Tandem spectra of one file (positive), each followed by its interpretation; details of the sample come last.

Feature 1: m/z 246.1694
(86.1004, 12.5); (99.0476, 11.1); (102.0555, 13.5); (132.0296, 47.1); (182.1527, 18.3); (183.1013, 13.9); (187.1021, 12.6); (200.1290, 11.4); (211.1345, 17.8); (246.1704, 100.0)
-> Ion formula probably C12H24NO4+. Retention time: 112 s.

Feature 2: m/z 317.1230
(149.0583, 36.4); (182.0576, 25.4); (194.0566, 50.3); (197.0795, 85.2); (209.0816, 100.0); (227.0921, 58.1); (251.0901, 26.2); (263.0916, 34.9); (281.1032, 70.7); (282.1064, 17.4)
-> Ion C14H21O8+, likely [M+H]+ of C14H20O8; structure open. Estimated probability 0.87. Retention time: 142 s.
Annotated peaks: 182.0576 C9H10O4+•; 194.0566 C10H10O4+•; 197.0795 C10H13O4+; 209.0816 C11H13O4+; 227.0921 C11H15O5+; 251.0901 C13H15O5+; 263.0916 C14H15O5+; 281.1032 C14H17O6+

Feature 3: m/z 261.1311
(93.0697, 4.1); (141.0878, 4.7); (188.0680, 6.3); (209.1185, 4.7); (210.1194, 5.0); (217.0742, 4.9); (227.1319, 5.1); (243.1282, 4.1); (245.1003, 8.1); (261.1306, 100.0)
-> Ion formula probably C10H22NaO6+. Another ion of the same compound would help confirm this. Retention time: 109 s.

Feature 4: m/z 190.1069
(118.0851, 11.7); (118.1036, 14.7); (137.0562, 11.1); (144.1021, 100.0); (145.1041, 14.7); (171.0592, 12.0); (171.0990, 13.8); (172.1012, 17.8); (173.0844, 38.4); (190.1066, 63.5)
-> Ion formula C8H16NO4+; adduct and structure open. Retention time: 108 s.

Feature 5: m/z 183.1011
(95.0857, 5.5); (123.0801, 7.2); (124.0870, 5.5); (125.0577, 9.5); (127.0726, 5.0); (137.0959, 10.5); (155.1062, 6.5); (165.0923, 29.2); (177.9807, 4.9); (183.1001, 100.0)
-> Ion C10H15O3+, likely [M+H]+ of C10H14O3; structure open. Retention time: 109 s.

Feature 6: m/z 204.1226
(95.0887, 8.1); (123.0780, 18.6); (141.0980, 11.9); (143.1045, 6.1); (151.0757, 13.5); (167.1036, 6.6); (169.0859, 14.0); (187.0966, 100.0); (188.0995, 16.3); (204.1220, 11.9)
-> Ion C9H18NO4+, likely [M+NH4]+ of C9H14O4; structure open. This scan alone may not settle the call. Estimated probability 0.92. Retention time: 139 s.
Annotated peaks: 151.0757 C9H11O2+; 169.0859 C9H13O3+; 187.0966 C9H15O4+; 204.1220 C9H18NO4+ precursor

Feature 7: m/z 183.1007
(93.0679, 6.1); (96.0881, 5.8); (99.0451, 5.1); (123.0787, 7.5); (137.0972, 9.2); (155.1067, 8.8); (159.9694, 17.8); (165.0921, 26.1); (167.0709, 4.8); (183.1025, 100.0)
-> Ion formula C10H15O3+; adduct and structure open. Retention time: 108 s.

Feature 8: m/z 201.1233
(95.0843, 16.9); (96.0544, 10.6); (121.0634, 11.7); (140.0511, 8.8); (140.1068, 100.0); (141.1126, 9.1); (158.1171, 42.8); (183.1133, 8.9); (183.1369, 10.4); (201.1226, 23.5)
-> Ion C9H17N2O3+, likely [M+H]+ of C9H16N2O3; structure open. Estimated probability 0.89. Retention time: 132 s.
Annotated peaks: 95.0843 C7H11+; 140.1068 C8H14NO+; 158.1171 C8H16NO2+; 183.1133 C9H15N2O2+; 201.1226 C9H17N2O3+ precursor

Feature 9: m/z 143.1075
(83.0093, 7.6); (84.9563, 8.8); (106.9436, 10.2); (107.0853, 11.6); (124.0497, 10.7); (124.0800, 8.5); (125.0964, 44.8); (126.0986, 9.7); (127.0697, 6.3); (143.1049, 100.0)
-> Mass differences fit H2O to 125.0964, 2 H2O to 107.0853. Formula candidates: C8H15O2+, score 0.84. If right, neutral C8H14O2, [M+H]+. Under C8H15O2+: fragments: 125.0964 C8H13O+, 107.0853 C8H11+. Retention time: 113 s.

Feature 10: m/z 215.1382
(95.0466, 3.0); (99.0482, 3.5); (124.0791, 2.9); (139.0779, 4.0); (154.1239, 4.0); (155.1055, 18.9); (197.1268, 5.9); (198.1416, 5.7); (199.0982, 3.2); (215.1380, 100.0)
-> Tentatively Dethiobiotin, CC1NC(=O)NC1CCCCCC(=O)O (C10H18N2O3, [M+H]+). Retention time: 142 s.

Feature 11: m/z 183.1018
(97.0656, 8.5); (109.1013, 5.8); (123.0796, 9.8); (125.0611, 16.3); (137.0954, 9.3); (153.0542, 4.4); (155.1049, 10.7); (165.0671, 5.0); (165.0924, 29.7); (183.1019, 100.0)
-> Ion formula C10H15O3+; adduct and structure open. This scan alone may not settle the call. Retention time: 122 s.

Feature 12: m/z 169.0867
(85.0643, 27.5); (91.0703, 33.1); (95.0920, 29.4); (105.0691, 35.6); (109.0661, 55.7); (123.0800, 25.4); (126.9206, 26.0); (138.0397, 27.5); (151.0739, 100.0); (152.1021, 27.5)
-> Ion C9H13O3+, likely [M+H]+ of C9H12O3; structure open. Retention time: 111 s.

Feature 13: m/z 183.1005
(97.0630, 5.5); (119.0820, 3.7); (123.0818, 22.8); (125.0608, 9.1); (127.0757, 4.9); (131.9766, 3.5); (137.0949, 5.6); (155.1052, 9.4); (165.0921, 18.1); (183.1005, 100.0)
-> Ion formula probably C10H15O3+. Retention time: 107 s.

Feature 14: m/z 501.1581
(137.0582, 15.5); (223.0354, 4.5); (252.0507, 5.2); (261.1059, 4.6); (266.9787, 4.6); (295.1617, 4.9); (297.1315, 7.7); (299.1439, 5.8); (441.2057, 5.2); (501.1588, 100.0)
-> Ion formula probably C20H30NaO13+. Another ion of the same compound would help confirm this. Retention time: 115 s.

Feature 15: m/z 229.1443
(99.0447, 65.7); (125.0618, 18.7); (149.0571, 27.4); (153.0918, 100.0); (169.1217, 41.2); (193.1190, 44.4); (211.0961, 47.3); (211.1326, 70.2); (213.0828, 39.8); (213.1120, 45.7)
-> Ion formula probably C12H21O4+. Retention time: 142 s.

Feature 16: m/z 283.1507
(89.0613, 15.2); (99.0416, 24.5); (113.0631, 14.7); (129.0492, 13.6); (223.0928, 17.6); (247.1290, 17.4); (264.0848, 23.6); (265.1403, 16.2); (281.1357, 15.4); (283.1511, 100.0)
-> Mass differences fit H2O to 265.1403, 2 H2O to 247.1290. Retention time: 109 s.

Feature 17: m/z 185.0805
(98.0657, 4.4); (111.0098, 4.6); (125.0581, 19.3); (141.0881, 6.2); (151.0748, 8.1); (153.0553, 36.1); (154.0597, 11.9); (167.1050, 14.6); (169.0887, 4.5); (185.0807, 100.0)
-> Ion formula C9H13O4+; adduct and structure open. Possibly formed in the source. Retention time: 139 s.

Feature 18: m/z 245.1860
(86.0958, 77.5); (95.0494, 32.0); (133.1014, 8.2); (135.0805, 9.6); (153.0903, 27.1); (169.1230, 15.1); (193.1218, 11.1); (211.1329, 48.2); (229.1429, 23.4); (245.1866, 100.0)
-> Ion C12H25N2O3+, likely [M+H]+ of C12H24N2O3; structure open. Likely class: Carboxylic acids and derivatives. This scan alone may not settle the call. Estimated probability 0.83. Retention time: 135 s.
Annotated peaks: 86.0958 C5H12N+; 95.0494 C6H7O+; 133.1014 C10H13+; 135.0805 C9H11O+; 153.0903 C9H13O2+; 169.1230 C10H17O2+; 245.1866 C12H25N2O3+ precursor

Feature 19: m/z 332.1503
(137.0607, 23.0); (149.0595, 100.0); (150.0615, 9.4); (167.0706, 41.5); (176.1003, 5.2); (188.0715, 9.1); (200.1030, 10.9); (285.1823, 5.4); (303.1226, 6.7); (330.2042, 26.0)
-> Ion formula probably C18H22NO5+. Estimated probability 0.84. Retention time: 138 s.
Annotated peaks: 137.0607 C8H9O2+; 149.0595 C9H9O2+; 167.0706 C9H11O3+; 188.0715 C11H10NO2+; 303.1226 C17H19O5+

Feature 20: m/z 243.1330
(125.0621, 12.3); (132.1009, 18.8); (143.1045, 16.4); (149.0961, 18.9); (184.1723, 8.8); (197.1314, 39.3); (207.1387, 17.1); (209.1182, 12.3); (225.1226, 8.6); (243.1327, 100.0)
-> Ion formula C11H19N2O4+; adduct and structure open. This scan alone may not settle the call. Retention time: 141 s.

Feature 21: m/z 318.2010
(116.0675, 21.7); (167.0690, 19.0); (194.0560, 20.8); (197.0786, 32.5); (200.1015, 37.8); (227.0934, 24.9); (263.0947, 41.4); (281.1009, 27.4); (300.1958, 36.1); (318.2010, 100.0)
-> Unknown. Retention time: 128 s.

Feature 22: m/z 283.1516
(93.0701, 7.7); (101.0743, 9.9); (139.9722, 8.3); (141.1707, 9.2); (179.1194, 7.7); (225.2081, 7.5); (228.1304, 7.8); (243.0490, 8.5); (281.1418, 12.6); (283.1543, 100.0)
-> Ion formula probably C15H23O5+. This scan alone may not settle the call. Retention time: 117 s.

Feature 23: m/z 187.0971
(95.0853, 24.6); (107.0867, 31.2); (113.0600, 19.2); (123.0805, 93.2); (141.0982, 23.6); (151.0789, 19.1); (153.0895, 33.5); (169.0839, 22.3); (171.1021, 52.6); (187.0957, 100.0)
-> Ion C9H15O4+, likely [M+H]+ of C9H14O4; structure open. Estimated probability 0.84. Retention time: 143 s.
Annotated peaks: 95.0853 C7H11+; 107.0867 C8H11+; 113.0600 C6H9O2+; 123.0805 C8H11O+; 187.0957 C9H15O4+ precursor

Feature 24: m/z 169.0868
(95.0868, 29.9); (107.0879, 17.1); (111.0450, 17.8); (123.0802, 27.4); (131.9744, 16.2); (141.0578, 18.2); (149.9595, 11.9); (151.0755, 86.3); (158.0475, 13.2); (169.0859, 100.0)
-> Ion C9H13O3+, likely [M+H]+ of C9H12O3; structure open. Estimated probability 0.84. Retention time: 123 s.
Annotated peaks: 111.0450 C6H7O2+; 123.0802 C8H11O+; 151.0755 C9H11O2+; 169.0859 C9H13O3+ precursor
Possible structures (probability): 2-(3H-furan-2-ylidene)pentanoic acid, CCCC(C(=O)O)=C1CC=CO1 as [M+H]+, p=10%; dihydroaspyrone, CC(O)CC1=CC(O)C(C)OC1=O as [M+H-H2O]+, p=4%; 6-formyl-2-methylcyclohex-3-ene-1-carboxylic acid, CC1C=CCC(C=O)C1C(=O)O as [M+H]+, p=4%; none of these, p=82%

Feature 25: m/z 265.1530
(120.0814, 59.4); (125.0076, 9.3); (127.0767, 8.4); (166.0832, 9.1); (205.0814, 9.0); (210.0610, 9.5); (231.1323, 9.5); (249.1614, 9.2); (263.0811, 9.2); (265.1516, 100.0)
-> Formula candidates: C14H21N2O3+, score 0.58. If right, neutral C14H20N2O3, [M+H]+. Retention time: 120 s.

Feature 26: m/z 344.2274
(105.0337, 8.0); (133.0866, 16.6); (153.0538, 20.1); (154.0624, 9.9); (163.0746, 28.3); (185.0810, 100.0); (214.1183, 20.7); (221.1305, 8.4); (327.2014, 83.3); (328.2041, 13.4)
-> [M+NH4]+ of C14H30O8, probably heptaethylene glycol, OCCOCCOCCOCCOCCOCCOCCO. Likely class: Organooxygen compounds. This scan alone may not settle the call. Estimated probability 0.90. Retention time: 140 s.
Annotated peaks: 105.0337 C7H5O+; 133.0866 C6H13O3+ (*CCOCCOCCO); 153.0538 C8H9O3+; 163.0746 C10H11O2+; 185.0810 C9H13O4+; 327.2014 C14H31O8+
Possible structures for C14H30O8 [M+NH4]+ (probability): heptaethylene glycol, OCCOCCOCCOCCOCCOCCOCCO, p=90%; none of these, p=10%

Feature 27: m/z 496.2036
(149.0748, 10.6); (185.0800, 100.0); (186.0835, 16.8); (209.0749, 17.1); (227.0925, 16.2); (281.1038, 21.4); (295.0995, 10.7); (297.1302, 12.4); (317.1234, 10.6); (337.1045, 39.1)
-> Tentatively Kelampayoside A, COc1cc(OC2OC(COC3OCC(O)(CO)C3O)C(O)C(O)C2O)cc(OC)c1OC or a related isomer (C20H30O13, [M+NH4]+). Retention time: 114 s.

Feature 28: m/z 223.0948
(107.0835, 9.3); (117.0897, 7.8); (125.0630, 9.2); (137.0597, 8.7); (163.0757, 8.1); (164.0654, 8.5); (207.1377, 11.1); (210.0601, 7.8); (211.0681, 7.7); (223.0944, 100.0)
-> Ion formula probably C10H16NaO4+. This scan alone may not settle the call. Retention time: 126 s.

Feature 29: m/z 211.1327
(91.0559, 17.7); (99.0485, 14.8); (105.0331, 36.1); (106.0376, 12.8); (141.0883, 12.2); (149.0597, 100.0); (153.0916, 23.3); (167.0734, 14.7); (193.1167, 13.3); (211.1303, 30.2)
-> Ion C12H19O3+, likely [M+H]+ of C12H18O3; structure open. Retention time: 128 s.

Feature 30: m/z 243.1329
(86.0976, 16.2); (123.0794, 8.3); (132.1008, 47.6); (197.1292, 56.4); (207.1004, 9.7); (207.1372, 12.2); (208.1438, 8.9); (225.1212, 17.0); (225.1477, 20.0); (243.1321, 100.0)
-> Ion C11H19N2O4+, likely [M+H]+ of C11H18N2O4; structure open. Estimated probability 0.84. Retention time: 143 s.
Annotated peaks: 86.0976 C5H12N+; 123.0794 C8H11O+; 132.1008 C6H14NO2+; 197.1292 C10H17N2O2+; 243.1321 C11H19N2O4+ precursor
Possible structures for C11H18N2O4 [M+H]+ (probability): Pyroglutamylleucine, CC(C)CC(NC(=O)C1CCC(=O)N1)C(=O)O, p=38%; PyroglutamylIsoleucine, CCC(C)C(NC(=O)C1CCC(=O)N1)C(=O)O, p=7%; none of these, p=55%

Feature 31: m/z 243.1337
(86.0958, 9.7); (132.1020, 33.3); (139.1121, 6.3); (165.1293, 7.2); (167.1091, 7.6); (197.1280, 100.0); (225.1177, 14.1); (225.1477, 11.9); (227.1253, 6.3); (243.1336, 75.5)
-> Ion C11H19N2O4+, likely [M+H]+ of C11H18N2O4; structure open. This scan alone may not settle the call. Estimated probability 0.84. Retention time: 138 s.
Annotated peaks: 86.0958 C5H12N+; 132.1020 C6H14NO2+; 139.1121 C9H15O+; 197.1280 C10H17N2O2+; 243.1336 C11H19N2O4+ precursor
Possible structures for C11H18N2O4 [M+H]+ (probability): Pyroglutamylleucine, CC(C)CC(NC(=O)C1CCC(=O)N1)C(=O)O, p=30%; PyroglutamylIsoleucine, CCC(C)C(NC(=O)C1CCC(=O)N1)C(=O)O, p=6%; none of these, p=64%

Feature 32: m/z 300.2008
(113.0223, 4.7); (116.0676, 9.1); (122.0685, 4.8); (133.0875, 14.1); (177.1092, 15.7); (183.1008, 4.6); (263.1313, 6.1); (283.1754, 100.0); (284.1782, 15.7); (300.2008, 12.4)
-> Mass differences fit NH3 to 283.1754. Retention time: 130 s.

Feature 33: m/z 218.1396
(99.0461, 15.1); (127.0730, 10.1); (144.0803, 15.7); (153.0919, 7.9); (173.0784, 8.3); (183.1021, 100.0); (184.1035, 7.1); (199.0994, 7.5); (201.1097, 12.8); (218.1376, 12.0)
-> Ion formula probably C10H20NO4+. Estimated probability 0.86. Retention time: 110 s.
Annotated peaks: 153.0919 C9H13O2+; 183.1021 C10H15O3+; 218.1376 C10H20NO4+ precursor

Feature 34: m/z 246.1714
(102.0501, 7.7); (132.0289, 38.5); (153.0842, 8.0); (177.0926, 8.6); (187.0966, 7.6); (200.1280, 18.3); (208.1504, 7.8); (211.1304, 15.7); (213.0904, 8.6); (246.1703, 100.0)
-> Ion formula probably C12H24NO4+. This scan alone may not settle the call. Retention time: 115 s.

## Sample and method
Study organism: Homo sapiens
Acquired on: maXis
Study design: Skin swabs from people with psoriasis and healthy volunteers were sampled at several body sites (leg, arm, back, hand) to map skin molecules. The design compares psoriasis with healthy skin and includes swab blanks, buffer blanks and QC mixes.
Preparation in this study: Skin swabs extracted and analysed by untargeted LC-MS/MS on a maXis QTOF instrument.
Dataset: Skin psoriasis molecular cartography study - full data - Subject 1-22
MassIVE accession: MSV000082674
